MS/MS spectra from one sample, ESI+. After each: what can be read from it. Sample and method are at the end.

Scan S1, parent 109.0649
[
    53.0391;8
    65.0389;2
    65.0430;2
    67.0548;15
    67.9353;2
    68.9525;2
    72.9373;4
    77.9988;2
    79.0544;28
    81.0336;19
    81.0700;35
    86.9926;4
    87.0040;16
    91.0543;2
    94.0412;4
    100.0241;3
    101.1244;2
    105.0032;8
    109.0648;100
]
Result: Likely formula C7H8O ([M+H]+, ion C7H9O+). Estimated probability 0.82. Retention 137 s.
Peak assignments: 109.0648 precursor; 94.0412 C6H6O+•; 91.0543 C7H7+; 81.0700 C6H9+; 81.0336 C5H5O+; 79.0544 C6H7+; 67.0548 C5H7+; 65.0389 C5H5+; 53.0391 C4H5+

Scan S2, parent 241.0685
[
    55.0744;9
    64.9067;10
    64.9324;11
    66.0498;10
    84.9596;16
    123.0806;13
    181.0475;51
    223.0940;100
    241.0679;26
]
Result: The ion is C9H14NaO6+. This scan alone may not settle the call. Retention 128 s.

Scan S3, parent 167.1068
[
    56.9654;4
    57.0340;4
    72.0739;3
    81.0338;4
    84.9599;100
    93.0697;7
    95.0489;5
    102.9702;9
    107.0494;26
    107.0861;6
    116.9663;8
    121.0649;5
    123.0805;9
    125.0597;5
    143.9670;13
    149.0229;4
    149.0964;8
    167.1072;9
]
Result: The ion is C10H15O2+. Much of the strong signal is not assigned to this ion. Retention 126 s.

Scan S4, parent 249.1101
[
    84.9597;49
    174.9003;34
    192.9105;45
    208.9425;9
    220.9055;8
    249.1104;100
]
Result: Reads as inorganic or metal-containing ion. Estimated probability 0.80. Retention 134 s.

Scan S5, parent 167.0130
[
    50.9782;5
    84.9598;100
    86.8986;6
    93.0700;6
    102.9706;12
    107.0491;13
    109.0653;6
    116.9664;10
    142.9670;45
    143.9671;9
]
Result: Reads as inorganic or metal-containing ion. This scan alone may not settle the call. Estimated probability 0.78. Retention 117 s.

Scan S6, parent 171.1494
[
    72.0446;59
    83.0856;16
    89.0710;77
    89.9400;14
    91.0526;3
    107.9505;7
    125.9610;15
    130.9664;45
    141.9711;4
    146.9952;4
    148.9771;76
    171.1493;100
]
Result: [M+H]+ of C9H18N2O; best candidate, uncertain: 3-Cyclohexyl-1,1-dimethylurea, CN(C)C(=O)NC1CCCCC1. Estimated probability 0.60. Retention 115 s.
Peak assignments: 171.1493 precursor; 89.0710 C3H9N2O+; 83.0856 C6H11+; 72.0446 C3H6NO+
Possible structures for C9H18N2O [M+H]+ (probability): 3-Cyclohexyl-1,1-dimethylurea, CN(C)C(=O)NC1CCCCC1, p=60%; none of these, p=40%

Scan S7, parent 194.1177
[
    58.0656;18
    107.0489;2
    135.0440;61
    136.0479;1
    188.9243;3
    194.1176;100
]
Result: [M]+ of C11H16NO2; best candidate, uncertain: (4-carboxyphenyl)methyl-trimethylazanium, C[N+](C)(C)Cc1ccc(C(=O)O)cc1. Estimated probability 0.58. Retention 128 s.
Peak assignments: 194.1176 precursor; 135.0440 C8H7O2+; 58.0656 C3H8N+
Possible structures for C11H16NO2 [M]+ (probability): (4-carboxyphenyl)methyl-trimethylazanium, C[N+](C)(C)Cc1ccc(C(=O)O)cc1, p=58%; (3-carboxyphenyl)methyl-trimethylazanium, C[N+](C)(C)Cc1cccc(C(=O)O)c1, p=6%; none of these, p=36%

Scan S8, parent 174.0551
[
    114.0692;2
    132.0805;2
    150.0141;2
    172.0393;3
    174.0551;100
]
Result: Tentative composition C10H8NO2+. Retention 115 s.

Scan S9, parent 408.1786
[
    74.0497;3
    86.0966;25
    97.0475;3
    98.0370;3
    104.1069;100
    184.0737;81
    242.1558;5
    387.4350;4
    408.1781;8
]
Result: Fragments with one fitting formula: 104.1069 C5H14NO+, 86.0966 C5H12N+. Often a marker: 104.1069 (choline); isomers are possible. Retention 127 s.

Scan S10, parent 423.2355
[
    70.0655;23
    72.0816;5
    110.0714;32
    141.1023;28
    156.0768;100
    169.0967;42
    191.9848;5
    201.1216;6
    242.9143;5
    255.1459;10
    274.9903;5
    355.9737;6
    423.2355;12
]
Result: Likely formula C19H30N6O5 ([M+H]+, ion C19H31N6O5+). Class: Polypeptides. Estimated probability 0.87. Retention 141 s.
Peak assignments: 423.2355 precursor; 255.1459 C11H19N4O3+; 169.0967 C8H13N2O2+; 156.0768 C6H10N3O2+; 141.1023 C7H13N2O+; 110.0714 C5H8N3+; 72.0816 C4H10N+; 70.0655 C4H8N+
Possible structures for C19H30N6O5 [M+H]+ (probability): CC(NC(=O)C1CCCN1)C(=O)NC(C(=O)NC(Cc1cnc[nH]1)C(=O)O)C(C)C (in silico), p=13%; CC(N)C(=O)N1CCCC1C(=O)NC(C(=O)NC(Cc1cnc[nH]1)C(=O)O)C(C)C (in silico), p=8%; none of these, p=79%

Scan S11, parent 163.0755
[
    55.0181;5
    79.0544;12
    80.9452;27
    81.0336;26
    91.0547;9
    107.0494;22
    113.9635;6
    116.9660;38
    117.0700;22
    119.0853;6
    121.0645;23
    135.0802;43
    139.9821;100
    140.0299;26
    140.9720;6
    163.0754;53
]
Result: The ion is C10H11O2+. This scan alone may not settle the call. Retention 139 s.

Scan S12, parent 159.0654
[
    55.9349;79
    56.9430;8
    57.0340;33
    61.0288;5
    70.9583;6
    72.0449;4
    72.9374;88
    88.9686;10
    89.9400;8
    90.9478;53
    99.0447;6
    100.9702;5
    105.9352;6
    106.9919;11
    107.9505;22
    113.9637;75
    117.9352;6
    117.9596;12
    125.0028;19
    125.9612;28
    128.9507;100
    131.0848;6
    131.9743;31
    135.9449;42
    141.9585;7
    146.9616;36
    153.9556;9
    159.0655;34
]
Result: Tentative composition C7H11O4+. This scan alone may not settle the call. Much of the strong signal is not assigned to this ion. Retention 114 s.

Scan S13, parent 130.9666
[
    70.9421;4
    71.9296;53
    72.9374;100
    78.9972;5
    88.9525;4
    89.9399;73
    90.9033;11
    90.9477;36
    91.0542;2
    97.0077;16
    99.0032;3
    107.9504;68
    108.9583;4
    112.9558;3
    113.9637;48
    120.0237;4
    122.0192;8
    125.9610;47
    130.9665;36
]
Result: Reads as inorganic or metal-containing ion. Estimated probability 0.80. Retention 127 s.

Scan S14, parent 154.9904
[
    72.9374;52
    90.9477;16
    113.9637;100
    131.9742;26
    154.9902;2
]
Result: Reads as inorganic or metal-containing ion. Estimated probability 0.80. Retention 127 s.

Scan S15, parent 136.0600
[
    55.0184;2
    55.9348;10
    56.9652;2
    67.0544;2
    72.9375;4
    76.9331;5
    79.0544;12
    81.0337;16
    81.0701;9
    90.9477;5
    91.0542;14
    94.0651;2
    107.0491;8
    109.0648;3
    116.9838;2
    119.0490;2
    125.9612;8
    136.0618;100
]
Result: Fragments with one fitting formula: 67.0544 C5H7+. Retention 135 s.

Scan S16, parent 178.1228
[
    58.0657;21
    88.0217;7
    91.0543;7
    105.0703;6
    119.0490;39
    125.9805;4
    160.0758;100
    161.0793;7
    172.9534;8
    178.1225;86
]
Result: The ion is C11H16NO+. This scan alone may not settle the call. Retention 118 s.

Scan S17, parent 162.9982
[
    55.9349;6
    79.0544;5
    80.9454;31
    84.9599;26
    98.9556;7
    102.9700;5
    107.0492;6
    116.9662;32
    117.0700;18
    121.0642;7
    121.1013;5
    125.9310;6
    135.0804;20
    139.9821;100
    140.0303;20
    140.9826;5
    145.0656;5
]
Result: Reads as inorganic or metal-containing ion. Estimated probability 0.80. Retention 128 s.

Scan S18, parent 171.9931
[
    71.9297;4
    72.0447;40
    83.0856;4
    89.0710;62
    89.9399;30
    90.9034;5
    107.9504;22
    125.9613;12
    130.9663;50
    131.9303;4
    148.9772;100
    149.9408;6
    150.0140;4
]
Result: Reads as inorganic or metal-containing ion. Estimated probability 0.80. Retention 115 s.

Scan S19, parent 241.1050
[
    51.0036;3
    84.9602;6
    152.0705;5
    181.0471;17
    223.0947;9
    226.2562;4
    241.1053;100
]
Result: Tentative composition C10H18NaO5+. This scan alone may not settle the call. Estimated probability 0.85. Retention 119 s.
Peak assignments: 241.1053 precursor; 223.0947 C10H16NaO4+; 181.0471 C7H10NaO4+

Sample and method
Source: Mus musculus
Instrument: Q Exactive
Preparation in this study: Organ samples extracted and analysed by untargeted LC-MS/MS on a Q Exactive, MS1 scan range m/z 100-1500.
Sex: female
Material: heart
Study: ABX 3D Mouse Plates 22-28
